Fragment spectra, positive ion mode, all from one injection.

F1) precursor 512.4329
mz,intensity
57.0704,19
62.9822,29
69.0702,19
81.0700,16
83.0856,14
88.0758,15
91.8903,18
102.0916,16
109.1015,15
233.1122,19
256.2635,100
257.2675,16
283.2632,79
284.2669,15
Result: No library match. Tentative formulas, best first: C30H58NO5+ 0.30. Fragments with one fitting formula: 109.1015 C8H13+, 102.0916 C5H12NO+, 88.0758 C4H10NO+, 83.0856 C6H11+, 81.0700 C6H9+, 69.0702 C5H9+, 57.0704 C4H9+. Observed at 7.1 min.

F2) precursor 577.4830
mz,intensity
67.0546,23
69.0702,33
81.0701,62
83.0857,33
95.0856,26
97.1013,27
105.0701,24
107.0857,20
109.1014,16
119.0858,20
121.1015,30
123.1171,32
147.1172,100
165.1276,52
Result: Tentative composition C36H65O5+. The call may need more than this one scan. Estimated probability 0.65. Observed at 7.0 min.
Assigned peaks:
- 67.0546: C5H7+
- 69.0702: C5H9+
- 81.0701: C6H9+
- 83.0857: C6H11+
- 95.0856: C7H11+
- 97.1013: C7H13+
- 105.0701: C8H9+
- 107.0857: C8H11+
- 109.1014: C8H13+
- 119.0858: C9H11+
- 121.1015: C9H13+
- 123.1171: C9H15+
- 147.1172: C11H15+
- 165.1276: C11H17O+

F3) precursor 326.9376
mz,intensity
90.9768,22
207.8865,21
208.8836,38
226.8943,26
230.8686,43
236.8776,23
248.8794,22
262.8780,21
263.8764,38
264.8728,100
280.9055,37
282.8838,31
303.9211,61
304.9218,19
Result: Reads as inorganic or metal-containing ion. Estimated probability 0.80. Observed at 8.4 min.

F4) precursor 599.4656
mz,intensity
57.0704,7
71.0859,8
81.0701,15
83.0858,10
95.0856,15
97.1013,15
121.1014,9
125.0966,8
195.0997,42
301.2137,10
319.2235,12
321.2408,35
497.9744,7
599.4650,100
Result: Tentative composition C36H64NaO5+. Observed at 7.7 min.
Assigned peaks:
- 57.0704: C4H9+
- 71.0859: C5H11+
- 81.0701: C6H9+
- 83.0858: C6H11+
- 95.0856: C7H11+
- 97.1013: C7H13+
- 121.1014: C9H13+
- 125.0966: C8H13O+
- 195.0997: C9H16NaO3+
- 301.2137: C18H30NaO2+
- 321.2408: C18H34NaO3+
- 599.4650: precursor

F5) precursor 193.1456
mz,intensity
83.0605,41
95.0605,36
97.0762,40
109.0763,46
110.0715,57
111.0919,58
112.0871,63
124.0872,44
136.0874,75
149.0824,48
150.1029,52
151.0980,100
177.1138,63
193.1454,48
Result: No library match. Tentative formulas, best first: C10H17N4+ 0.81. If C10H17N4+: main product ions: 151.0980 C7H11N4+, 150.1029 C8H12N3+, 149.0824 C7H9N4+, 136.0874 C7H10N3+, 124.0872 C6H10N3+, 112.0871 C5H10N3+, 111.0919 C6H11N2+, 110.0715 C5H8N3+, 109.0763 C6H9N2+, 97.0762 C5H9N2+, 95.0605 C5H7N2+, 83.0605 C4H7N2+. Losses from the precursor: C3H6 to 151.0980. Observed at 7.8 min.

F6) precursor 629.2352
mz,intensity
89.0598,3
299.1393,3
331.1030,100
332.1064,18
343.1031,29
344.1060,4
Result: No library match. Tentative formulas, best first: C31H37N2O12+ 0.18. Observed at 7.4 min.

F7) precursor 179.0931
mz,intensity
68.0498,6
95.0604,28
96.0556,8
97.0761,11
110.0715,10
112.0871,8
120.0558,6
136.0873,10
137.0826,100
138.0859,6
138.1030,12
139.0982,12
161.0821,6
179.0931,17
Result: C8H11N4O+; most likely C8H10N4O as [M+H]+. No structure assigned. Estimated probability 0.84. Observed at 7.3 min.
Assigned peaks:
- 68.0498: C4H6N+ (loss of C4H5N3O)
- 95.0604: C5H7N2+ (loss of C3H4N2O)
- 96.0556: C4H6N3+ (loss of C4H5NO)
- 97.0761: C5H9N2+ (loss of C3H2N2O)
- 110.0715: C5H8N3+ (loss of C3H3NO)
- 112.0871: C5H10N3+ (loss of C3HNO)
- 120.0558: C6H6N3+ (loss of C2H5NO)
- 136.0873: C7H10N3+ (loss of HNCO)
- 137.0826: C6H9N4+ (loss of C2H2O)
- 161.0821: C8H9N4+ (loss of H2O)
- 179.0931: precursor

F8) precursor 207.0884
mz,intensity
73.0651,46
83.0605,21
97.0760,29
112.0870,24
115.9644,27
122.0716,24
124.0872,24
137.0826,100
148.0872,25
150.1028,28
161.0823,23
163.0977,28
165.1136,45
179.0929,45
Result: Tentative composition C9H11N4O2+. Estimated probability 0.54. Observed at 8.1 min.
Assigned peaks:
- 83.0605: C4H7N2+ (loss of C5H4N2O2)
- 97.0760: C5H9N2+ (loss of C4H2N2O2)
- 122.0716: C6H8N3+ (loss of C3H3NO2)
- 124.0872: C6H10N3+ (loss of C3HNO2)
- 137.0826: C6H9N4+ (loss of C3H2O2)
- 148.0872: C8H10N3+ (loss of CHNO2)
- 161.0823: C8H9N4+ (loss of CH2O2)
- 163.0977: C8H11N4+ (loss of CO2)
- 179.0929: C8H11N4O+ (loss of CO)

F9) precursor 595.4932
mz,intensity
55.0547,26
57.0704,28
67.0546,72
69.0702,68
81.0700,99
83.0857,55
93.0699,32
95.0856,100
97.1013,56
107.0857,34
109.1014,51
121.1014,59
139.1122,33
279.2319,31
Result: C36H67O6+; most likely C36H66O6 as [M+H]+. No structure assigned. Estimated probability 0.85. Observed at 7.5 min.
Assigned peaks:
- 55.0547: C4H7+
- 57.0704: C4H9+
- 67.0546: C5H7+
- 69.0702: C5H9+
- 81.0700: C6H9+
- 83.0857: C6H11+
- 93.0699: C7H9+
- 95.0856: C7H11+
- 97.1013: C7H13+
- 107.0857: C8H11+
- 109.1014: C8H13+
- 121.1014: C9H13+
- 139.1122: C9H15O+
- 279.2319: C18H31O2+

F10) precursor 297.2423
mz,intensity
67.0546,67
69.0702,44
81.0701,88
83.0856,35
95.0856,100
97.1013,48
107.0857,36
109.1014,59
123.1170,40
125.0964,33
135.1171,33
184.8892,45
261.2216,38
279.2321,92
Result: Tentatively the lipid FA 18:1;O2 (C18H34O4, [M+H-H2O]+). Estimated probability 0.54. Observed at 7.4 min.
Assigned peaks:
- 67.0546: C5H7+
- 69.0702: C5H9+
- 81.0701: C6H9+
- 83.0856: C6H11+
- 95.0856: C7H11+
- 97.1013: C7H13+
- 107.0857: C8H11+ (loss of C10H22O3)
- 109.1014: C8H13+ (loss of C10H20O3)
- 123.1170: C9H15+ (loss of C9H18O3)
- 125.0964: C8H13O+ (loss of C10H20O2)
- 135.1171: C10H15+ (loss of C8H18O3)
- 261.2216: C18H29O+ (loss of 2 H2O)
- 279.2321: C18H31O2+ (loss of H2O)

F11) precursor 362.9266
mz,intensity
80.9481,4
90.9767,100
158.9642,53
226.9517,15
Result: Reads as inorganic or metal-containing ion. Estimated probability 0.80. Observed at 8.4 min.

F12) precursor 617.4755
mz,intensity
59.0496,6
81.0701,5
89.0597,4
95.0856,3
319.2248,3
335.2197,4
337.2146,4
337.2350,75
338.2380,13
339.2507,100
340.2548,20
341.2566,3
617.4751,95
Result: Tentative composition C36H66NaO6+. Estimated probability 0.68. Observed at 7.4 min.
Assigned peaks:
- 59.0496: C3H7O+
- 81.0701: C6H9+
- 335.2197: C18H32NaO4+
- 337.2350: C18H34NaO4+
- 339.2507: C18H36NaO4+
- 617.4751: precursor

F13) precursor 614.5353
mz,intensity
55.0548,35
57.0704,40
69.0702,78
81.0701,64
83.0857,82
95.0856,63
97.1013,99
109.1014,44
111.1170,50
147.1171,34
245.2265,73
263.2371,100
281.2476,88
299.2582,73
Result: Tentative composition C36H72NO6+. Estimated probability 0.62. Observed at 7.6 min.
Assigned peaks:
- 55.0548: C4H7+
- 57.0704: C4H9+
- 69.0702: C5H9+
- 81.0701: C6H9+
- 83.0857: C6H11+
- 95.0856: C7H11+
- 97.1013: C7H13+
- 109.1014: C8H13+
- 111.1170: C8H15+
- 147.1171: C11H15+
- 245.2265: C18H29+
- 263.2371: C18H31O+
- 281.2476: C18H33O2+
- 299.2582: C18H35O3+

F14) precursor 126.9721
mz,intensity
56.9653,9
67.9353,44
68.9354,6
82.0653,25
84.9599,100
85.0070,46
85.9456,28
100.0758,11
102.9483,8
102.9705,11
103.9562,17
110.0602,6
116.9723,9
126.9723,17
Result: Reads as inorganic or metal-containing ion. This scan alone may not settle the call. Estimated probability 0.78. Observed at 8.4 min.

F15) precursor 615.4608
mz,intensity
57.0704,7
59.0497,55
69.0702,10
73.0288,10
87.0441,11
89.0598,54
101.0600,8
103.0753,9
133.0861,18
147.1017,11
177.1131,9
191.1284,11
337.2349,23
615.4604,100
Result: Tentative composition C36H64NaO6+. This scan alone may not settle the call. Estimated probability 0.75. Observed at 7.1 min.
Assigned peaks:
- 57.0704: C4H9+
- 59.0497: C3H7O+
- 69.0702: C5H9+
- 73.0288: C3H5O2+
- 87.0441: C4H7O2+
- 101.0600: C5H9O2+
- 103.0753: C5H11O2+
- 147.1017: C7H15O3+
- 191.1284: C9H19O4+
- 337.2349: C18H34NaO4+
- 615.4604: precursor

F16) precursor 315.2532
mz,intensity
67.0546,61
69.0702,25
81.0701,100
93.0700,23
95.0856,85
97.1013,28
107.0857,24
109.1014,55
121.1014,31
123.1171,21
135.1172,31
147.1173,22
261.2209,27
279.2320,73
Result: Tentatively the lipid FA 18:1;O2 (C18H34O4, [M+H]+). Estimated probability 0.52. Observed at 7.4 min.
Assigned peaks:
- 67.0546: C5H7+
- 69.0702: C5H9+
- 81.0701: C6H9+
- 93.0700: C7H9+
- 95.0856: C7H11+
- 97.1013: C7H13+
- 107.0857: C8H11+
- 109.1014: C8H13+
- 121.1014: C9H13+ (loss of C9H22O4)
- 123.1171: C9H15+ (loss of C9H20O4)
- 135.1172: C10H15+ (loss of C8H20O4)
- 147.1173: C11H15+ (loss of C7H20O4)
- 261.2209: C18H29O+ (loss of 3 H2O)
- 279.2320: C18H31O2+ (loss of 2 H2O)

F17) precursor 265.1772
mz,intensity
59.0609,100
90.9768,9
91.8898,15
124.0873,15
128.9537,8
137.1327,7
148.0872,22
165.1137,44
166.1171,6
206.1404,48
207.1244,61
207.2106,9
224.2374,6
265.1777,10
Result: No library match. Tentative formulas, best first: C12H21N6O+ 0.45. Fragments with one fitting formula: 165.1137 C8H13N4+, 148.0872 C8H10N3+, 137.1327 C10H17+, 124.0873 C6H10N3+, 59.0609 C2H7N2+. Observed at 8.3 min.

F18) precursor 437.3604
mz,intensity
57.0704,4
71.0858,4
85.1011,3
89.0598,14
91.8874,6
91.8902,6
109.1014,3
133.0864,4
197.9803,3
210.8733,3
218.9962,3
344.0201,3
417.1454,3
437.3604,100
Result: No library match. No confident formula. Fragments with one fitting formula: 133.0864 C6H13O3+, 109.1014 C8H13+, 89.0598 C4H9O2+, 85.1011 C6H13+, 71.0858 C5H11+, 57.0704 C4H9+. Observed at 7.2 min.

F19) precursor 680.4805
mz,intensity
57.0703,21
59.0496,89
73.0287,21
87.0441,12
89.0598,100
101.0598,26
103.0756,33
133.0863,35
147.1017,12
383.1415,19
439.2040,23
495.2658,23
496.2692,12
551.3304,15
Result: Tentative composition C42H67NO4P+. This scan alone may not settle the call. Observed at 7.2 min.

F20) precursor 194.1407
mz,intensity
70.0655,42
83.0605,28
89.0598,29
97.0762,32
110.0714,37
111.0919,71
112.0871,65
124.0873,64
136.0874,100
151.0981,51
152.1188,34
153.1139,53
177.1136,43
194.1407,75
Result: Ion formula C9H16N5+; adduct and structure open. This scan alone may not settle the call. Estimated probability 0.94. Observed at 8.2 min.
Assigned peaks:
- 70.0655: C4H8N+ (loss of C5H8N4)
- 83.0605: C4H7N2+ (loss of C5H9N3)
- 97.0762: C5H9N2+ (loss of C4H7N3)
- 110.0714: C5H8N3+ (loss of C4H8N2)
- 111.0919: C6H11N2+ (loss of C3H5N3)
- 112.0871: C5H10N3+ (loss of C4H6N2)
- 124.0873: C6H10N3+ (loss of C3H6N2)
- 136.0874: C7H10N3+ (loss of C2H6N2)
- 151.0981: C7H11N4+ (loss of C2H5N)
- 152.1188: C8H14N3+ (loss of CH2N2)
- 153.1139: C7H13N4+ (loss of C2H3N)
- 194.1407: precursor

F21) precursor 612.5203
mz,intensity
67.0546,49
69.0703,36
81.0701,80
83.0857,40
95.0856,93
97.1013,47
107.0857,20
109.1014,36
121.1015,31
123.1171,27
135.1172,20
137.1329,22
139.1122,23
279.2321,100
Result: Likely the lipid FA 36:3;O4 (C36H66O6, [M+NH4]+). Estimated probability 0.82. Observed at 7.4 min.
Assigned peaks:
- 67.0546: C5H7+
- 69.0703: C5H9+
- 81.0701: C6H9+
- 83.0857: C6H11+
- 95.0856: C7H11+
- 97.1013: C7H13+
- 107.0857: C8H11+
- 109.1014: C8H13+
- 121.1015: C9H13+
- 123.1171: C9H15+
- 135.1172: C10H15+
- 137.1329: C10H17+
- 139.1122: C9H15O+
- 279.2321: C18H31O2+

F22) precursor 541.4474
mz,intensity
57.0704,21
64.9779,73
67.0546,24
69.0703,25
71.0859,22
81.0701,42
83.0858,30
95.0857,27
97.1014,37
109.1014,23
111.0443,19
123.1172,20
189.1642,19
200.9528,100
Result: Tentative composition C32H61O6+. This ion alone may not settle the call. Estimated probability 0.59. Observed at 7.1 min.
Assigned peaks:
- 57.0704: C4H9+
- 67.0546: C5H7+
- 69.0703: C5H9+
- 71.0859: C5H11+
- 81.0701: C6H9+
- 83.0858: C6H11+
- 95.0857: C7H11+
- 97.1014: C7H13+
- 109.1014: C8H13+
- 111.0443: C6H7O2+
- 123.1172: C9H15+
- 189.1642: C14H21+

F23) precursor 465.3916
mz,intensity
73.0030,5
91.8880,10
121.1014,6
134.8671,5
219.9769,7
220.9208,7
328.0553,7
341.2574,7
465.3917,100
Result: Ion formula C27H54NaO4+; adduct and structure open. This ion alone may not settle the call. Observed at 7.3 min.

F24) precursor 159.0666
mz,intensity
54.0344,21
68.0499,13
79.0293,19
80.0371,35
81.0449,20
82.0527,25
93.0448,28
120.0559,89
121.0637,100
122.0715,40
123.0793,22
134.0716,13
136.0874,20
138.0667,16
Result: Tentative composition C8H7N4+. This ion alone may not settle the call. Observed at 7.9 min.

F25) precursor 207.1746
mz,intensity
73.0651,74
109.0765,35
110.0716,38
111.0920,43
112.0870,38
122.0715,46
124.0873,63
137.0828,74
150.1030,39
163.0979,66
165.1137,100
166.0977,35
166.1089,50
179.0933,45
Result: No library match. No confident formula. Fragments with one fitting formula: 150.1030 C8H12N3+, 73.0651 C4H9O+. Observed at 7.5 min.

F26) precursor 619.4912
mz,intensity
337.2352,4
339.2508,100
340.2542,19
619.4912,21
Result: Tentative composition C36H68NaO6+. Estimated probability 0.61. Observed at 7.6 min.
Assigned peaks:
- 337.2352: C18H34NaO4+
- 339.2508: C18H36NaO4+
- 619.4912: precursor

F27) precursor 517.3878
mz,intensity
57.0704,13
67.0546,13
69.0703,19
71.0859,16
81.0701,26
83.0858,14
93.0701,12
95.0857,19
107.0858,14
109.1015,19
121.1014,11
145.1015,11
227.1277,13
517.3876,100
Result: Tentative composition C32H53O5+. This scan alone may not settle the call. Estimated probability 0.90. Observed at 7.0 min.
Assigned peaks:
- 57.0704: C4H9+
- 67.0546: C5H7+
- 69.0703: C5H9+
- 71.0859: C5H11+
- 81.0701: C6H9+
- 83.0858: C6H11+
- 93.0701: C7H9+
- 95.0857: C7H11+
- 107.0858: C8H11+
- 109.1015: C8H13+
- 121.1014: C9H13+
- 145.1015: C11H13+
- 227.1277: C12H19O4+
- 517.3876: precursor

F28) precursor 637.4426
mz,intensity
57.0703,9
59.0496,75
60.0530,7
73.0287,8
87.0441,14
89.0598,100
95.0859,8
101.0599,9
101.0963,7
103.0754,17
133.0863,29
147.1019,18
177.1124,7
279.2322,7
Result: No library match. Tentative formulas, best first: C35H61N2O8+ 0.62. If C35H61N2O8+: assigned ions: 279.2322 C18H31O2+, 147.1019 C7H15O3+, 103.0754 C5H11O2+, 101.0963 C6H13O+, 101.0599 C5H9O2+, 95.0859 C7H11+, 87.0441 C4H7O2+, 73.0287 C3H5O2+, 59.0496 C3H7O+, 57.0703 C4H9+. Observed at 7.1 min.

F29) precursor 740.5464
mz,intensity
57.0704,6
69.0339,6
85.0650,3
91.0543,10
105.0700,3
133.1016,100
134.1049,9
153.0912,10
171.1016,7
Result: Tentative composition C45H74NO7+. Estimated probability 0.68. Observed at 7.9 min.
Assigned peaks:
- 57.0704: C4H9+
- 69.0339: C4H5O+
- 91.0543: C7H7+
- 133.1016: C10H13+
- 153.0912: C9H13O2+
- 171.1016: C9H15O3+
Chance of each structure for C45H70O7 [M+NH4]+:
- 0.12 CCCCCCCCCCCCCCCC(=O)OCC(O)C1OC(c2ccc(CCC)cc2)OC2C(CCC)OC(c3ccc(CCC)cc3)OC12 (in silico)
- 0.03 CCCCCCCCCCCCCCCC(=O)OC(CO)C1OC(c2ccc(CCC)cc2)OC2C(CCC)OC(c3ccc(CCC)cc3)OC12 (in silico)
- 0.85 none of these

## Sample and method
Organism: Homo sapiens
Instrument: Q Exactive
Study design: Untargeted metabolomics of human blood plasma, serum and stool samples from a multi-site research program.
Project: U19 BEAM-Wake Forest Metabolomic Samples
